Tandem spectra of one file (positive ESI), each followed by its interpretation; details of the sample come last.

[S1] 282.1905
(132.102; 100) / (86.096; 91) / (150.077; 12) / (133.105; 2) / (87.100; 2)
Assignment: Likely formula C12H27NO6 ([M+H]+, ion C12H28NO6+). Elutes at 0.4 min.
Candidates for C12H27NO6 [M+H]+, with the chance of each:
  0.19 OCCOCCOCCOCCN(CCO)CCO
  0.07 OCCOCCNCCOCCOCCOCCO
  0.74 none of these
Fragment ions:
  132.102: C6H14NO2+
  86.096: C5H12N+

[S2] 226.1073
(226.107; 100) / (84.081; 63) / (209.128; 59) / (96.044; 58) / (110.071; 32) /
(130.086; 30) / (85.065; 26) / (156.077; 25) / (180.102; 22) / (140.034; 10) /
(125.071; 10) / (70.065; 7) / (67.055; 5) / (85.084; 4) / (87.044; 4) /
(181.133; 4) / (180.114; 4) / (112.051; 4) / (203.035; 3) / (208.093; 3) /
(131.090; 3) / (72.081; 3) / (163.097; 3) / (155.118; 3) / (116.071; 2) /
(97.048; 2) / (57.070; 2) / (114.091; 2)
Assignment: Likely formula C11H15NO4 ([M+H]+, ion C11H16NO4+). Elutes at 0.4 min.
Fragment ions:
  226.107: C11H16NO4+ precursor
  180.102: C10H14NO2+ (loss of CH2O2)
  140.034: C6H6NO3+ (loss of C5H10O)
  130.086: C6H12NO2+ (loss of C5H4O2)
  96.044: C5H6NO+
  87.044: C4H7O2+
  85.065: C5H9O+
  84.081: C5H10N+
  72.081: C4H10N+
  70.065: C4H8N+
  67.055: C5H7+

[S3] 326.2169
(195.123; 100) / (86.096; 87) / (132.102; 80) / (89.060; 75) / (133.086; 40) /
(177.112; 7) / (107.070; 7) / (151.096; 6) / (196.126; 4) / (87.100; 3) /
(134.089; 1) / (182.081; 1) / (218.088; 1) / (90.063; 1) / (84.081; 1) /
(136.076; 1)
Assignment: Tentative composition C14H32NO7+. This ion alone may not settle the call. Elutes at 0.4 min.
Fragment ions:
  195.123: C8H19O5+
  177.112: C8H17O4+
  151.096: C6H15O4+
  132.102: C6H14NO2+
  107.070: C4H11O3+
  89.060: C4H9O2+
  86.096: C5H12N+

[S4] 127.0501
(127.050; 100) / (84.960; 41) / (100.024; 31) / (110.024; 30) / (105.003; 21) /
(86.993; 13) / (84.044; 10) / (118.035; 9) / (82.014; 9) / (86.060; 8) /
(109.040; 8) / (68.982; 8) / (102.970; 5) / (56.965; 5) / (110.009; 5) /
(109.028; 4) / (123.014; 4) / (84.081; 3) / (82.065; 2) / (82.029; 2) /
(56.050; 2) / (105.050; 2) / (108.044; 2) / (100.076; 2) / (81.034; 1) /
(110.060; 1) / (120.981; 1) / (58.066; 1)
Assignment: [M+H]+ of C5H6N2O2, probably Thymine, Cc1cnc(O)nc1O. Elutes at 0.4 min.

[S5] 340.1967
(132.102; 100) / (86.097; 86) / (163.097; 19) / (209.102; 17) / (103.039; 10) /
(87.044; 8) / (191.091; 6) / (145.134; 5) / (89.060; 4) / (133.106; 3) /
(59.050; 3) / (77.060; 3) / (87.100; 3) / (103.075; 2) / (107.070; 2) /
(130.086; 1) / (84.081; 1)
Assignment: Tentative composition C14H30NO8+. Elutes at 0.4 min.
Fragment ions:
  209.102: C8H17O6+
  191.091: C8H15O5+
  163.097: C7H15O4+
  132.102: C6H14NO2+
  103.039: C4H7O3+
  87.044: C4H7O2+
  86.097: C5H12N+

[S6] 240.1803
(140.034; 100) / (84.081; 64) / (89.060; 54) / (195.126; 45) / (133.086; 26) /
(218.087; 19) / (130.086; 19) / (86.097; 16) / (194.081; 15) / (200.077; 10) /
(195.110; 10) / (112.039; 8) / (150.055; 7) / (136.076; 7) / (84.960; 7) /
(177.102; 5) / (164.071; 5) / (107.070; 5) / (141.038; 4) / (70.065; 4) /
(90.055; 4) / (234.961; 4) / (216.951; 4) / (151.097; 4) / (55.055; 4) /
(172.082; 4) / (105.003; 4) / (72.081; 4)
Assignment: Ion formula C10H26NO5+; adduct and structure open. This scan alone may not settle the call. Some main peaks are unassigned, so the spectrum may be mixed. Elutes at 0.4 min.

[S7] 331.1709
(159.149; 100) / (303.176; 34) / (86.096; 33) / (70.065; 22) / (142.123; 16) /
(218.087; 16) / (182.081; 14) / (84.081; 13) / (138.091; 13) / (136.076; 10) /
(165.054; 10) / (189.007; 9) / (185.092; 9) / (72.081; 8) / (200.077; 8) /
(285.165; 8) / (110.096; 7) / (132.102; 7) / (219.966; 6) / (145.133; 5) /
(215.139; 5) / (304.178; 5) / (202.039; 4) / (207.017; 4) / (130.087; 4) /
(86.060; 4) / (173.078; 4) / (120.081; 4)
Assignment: Precursor loses CO to 303.176. Low-mass fragments fit 132.102 C6H14NO2+, 110.096 C7H12N+, 86.096 C5H12N+, 84.081 C5H10N+, 72.081 C4H10N+, 70.065 C4H8N+. Commonly read as 86.096 (leucine or isoleucine immonium), 70.065 (proline immonium), though other structures fit. Elutes at 0.4 min.

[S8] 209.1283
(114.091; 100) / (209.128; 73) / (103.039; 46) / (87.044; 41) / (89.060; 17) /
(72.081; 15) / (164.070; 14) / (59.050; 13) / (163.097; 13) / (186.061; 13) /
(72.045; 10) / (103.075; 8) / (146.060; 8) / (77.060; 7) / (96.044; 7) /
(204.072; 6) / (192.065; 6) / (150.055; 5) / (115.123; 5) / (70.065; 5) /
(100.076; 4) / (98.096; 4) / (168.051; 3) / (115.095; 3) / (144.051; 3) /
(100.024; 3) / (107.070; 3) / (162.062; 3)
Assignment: Tentative composition C11H17N2O2+. Elutes at 0.4 min.
Fragment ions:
  209.128: C11H17N2O2+ precursor
  164.070: C9H10NO2+ (loss of C2H7N)
  150.055: C8H8NO2+ (loss of C3H9N)
  146.060: C9H8NO+ (loss of C2H9NO)
  114.091: C6H12NO+ (loss of C5H5NO)
  103.075: C5H11O2+
  100.076: C5H10NO+
  96.044: C5H6NO+
  87.044: C4H7O2+
  77.060: C3H9O2+
  72.081: C4H10N+
  72.045: C3H6NO+
  70.065: C4H8N+
  59.050: C3H7O+

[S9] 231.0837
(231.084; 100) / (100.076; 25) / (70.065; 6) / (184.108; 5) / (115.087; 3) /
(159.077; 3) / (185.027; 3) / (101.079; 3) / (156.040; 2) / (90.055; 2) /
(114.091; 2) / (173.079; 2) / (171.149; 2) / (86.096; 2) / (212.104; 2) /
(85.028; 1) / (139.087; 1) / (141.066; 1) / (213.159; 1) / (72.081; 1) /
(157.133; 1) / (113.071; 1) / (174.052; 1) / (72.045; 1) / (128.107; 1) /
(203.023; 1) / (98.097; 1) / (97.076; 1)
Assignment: Low-mass fragments fit 159.077 C6H11N2O3+, 141.066 C6H9N2O2+, 139.087 C7H11N2O+, 115.087 C5H11N2O+, 100.076 C5H10NO+, 90.055 C3H8NO2+, 70.065 C4H8N+. Commonly read as 70.065 (proline immonium), though other structures fit. Candidate ion formulas, none certain: C6H11N6O4+ (54% of fragment height). Elutes at 0.4 min.

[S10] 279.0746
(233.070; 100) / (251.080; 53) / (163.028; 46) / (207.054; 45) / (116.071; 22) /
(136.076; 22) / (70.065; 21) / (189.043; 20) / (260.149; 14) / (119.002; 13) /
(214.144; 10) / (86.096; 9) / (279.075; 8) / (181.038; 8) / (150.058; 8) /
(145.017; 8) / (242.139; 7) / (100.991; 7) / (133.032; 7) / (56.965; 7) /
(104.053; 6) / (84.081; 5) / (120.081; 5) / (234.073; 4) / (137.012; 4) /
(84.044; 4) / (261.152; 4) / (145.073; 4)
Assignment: Precursor loses CO to 251.080, CH2O2 to 233.070. Low-mass fragments fit 136.076 C8H10NO+, 116.071 C5H10NO2+, 86.096 C5H12N+, 70.065 C4H8N+. Commonly read as 136.076 (tyrosine immonium), 70.065 (proline immonium), though other structures fit. Elutes at 0.4 min.

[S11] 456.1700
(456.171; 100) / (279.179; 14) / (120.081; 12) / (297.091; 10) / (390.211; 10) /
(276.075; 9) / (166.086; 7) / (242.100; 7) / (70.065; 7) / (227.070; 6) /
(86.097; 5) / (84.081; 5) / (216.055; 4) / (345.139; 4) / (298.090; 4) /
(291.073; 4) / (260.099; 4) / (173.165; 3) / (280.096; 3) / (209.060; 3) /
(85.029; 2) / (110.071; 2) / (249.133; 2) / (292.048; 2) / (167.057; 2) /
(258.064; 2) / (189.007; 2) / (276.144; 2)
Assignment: Likely formula C17H29NO13 ([M+H]+, ion C17H30NO13+). This scan alone may not settle the call. Elutes at 0.5 min.
Fragment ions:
  456.171: C17H30NO13+ precursor
  345.139: C12H25O11+
  291.073: C14H13NO6+•
  276.144: C12H22NO6+
  260.099: C7H18NO9+
  249.133: C11H21O6+
  227.070: C14H11O3+
  209.060: C14H9O2+
  167.057: C8H9NO3+•
  166.086: C9H12NO2+
  120.081: C8H10N+
  86.097: C5H12N+
  85.029: C4H5O2+
  84.081: C5H10N+
  70.065: C4H8N+

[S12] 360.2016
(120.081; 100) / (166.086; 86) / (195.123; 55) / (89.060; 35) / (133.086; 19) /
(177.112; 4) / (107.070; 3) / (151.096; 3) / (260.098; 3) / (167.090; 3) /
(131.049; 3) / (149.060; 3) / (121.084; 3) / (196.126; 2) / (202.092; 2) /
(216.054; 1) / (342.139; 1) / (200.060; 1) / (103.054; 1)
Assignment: Candidate ion formulas, none certain: C17H30NO7+ (81% of fragment height). Under C17H30NO7+: peaks explained: 195.123 C8H19O5+, 166.086 C9H12NO2+, 89.060 C4H9O2+. Elutes at 0.5 min.

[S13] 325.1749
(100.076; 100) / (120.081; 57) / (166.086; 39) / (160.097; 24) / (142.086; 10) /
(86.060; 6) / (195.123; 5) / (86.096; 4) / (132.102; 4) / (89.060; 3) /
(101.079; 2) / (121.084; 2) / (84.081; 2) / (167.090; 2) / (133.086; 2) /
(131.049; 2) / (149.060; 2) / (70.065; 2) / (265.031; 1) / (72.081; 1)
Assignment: Tentative composition C16H25N2O5+. This scan alone may not settle the call. Elutes at 0.5 min.
Fragment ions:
  195.123: C8H19O5+
  166.086: C9H12NO2+
  160.097: C7H14NO3+
  142.086: C7H12NO2+
  120.081: C8H10N+
  100.076: C5H10NO+
  86.060: C4H8NO+

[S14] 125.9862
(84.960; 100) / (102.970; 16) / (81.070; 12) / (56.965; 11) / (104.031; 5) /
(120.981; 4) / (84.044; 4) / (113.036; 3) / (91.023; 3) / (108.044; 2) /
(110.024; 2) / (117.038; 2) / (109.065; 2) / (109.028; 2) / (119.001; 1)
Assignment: Reads as calcium adduct ion (CaC3H4NO2+). Elutes at 0.5 min.

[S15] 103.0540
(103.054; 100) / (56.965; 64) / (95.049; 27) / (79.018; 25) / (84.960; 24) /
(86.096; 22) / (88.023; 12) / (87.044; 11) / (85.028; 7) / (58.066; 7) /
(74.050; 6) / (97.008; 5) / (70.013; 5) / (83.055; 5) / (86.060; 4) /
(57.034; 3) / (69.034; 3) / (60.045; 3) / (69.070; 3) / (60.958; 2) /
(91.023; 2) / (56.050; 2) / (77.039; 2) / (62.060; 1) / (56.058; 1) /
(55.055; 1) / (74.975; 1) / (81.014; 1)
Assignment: No annotation. Elutes at 0.5 min.

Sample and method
Species: Homo sapiens
MS platform: Q Exactive
Study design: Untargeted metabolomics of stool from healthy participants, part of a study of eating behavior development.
Run details: method: C18 RP-UHPLC, Q Exactive, positive mode; extract: ethanol-water (9:1); clinical group: healthy; material: stool
Study: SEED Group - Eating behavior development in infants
